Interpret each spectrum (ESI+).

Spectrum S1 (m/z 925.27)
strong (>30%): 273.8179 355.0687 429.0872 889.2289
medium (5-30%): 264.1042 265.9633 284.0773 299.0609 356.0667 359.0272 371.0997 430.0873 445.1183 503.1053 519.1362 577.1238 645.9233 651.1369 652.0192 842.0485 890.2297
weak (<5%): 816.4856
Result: Reads as siloxane background ion. (p = 0.95). Eluted at 35.2 min.

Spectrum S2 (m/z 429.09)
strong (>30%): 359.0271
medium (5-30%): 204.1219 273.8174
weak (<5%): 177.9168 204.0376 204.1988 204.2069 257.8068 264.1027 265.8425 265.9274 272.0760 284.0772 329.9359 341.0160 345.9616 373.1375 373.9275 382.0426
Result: Reads as siloxane background ion. (p = 0.95). Eluted at 35.2 min.

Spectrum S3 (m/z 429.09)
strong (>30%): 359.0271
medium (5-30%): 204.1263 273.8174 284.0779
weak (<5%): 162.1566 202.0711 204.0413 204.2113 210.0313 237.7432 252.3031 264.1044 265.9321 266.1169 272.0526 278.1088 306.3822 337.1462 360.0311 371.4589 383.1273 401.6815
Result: Reads as siloxane background ion. (p = 0.95). Eluted at 35.2 min.

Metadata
Study organism: Bacteria
MS platform: LTQ Orbitrap
Method: LTQ Orbitrap positive mode
Material: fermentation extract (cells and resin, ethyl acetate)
Strain: isolate KP018
Medium: ISP-2 broth with sea salt
Dataset: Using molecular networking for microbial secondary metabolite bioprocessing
Keywords: Actinomycetes, Bacillus
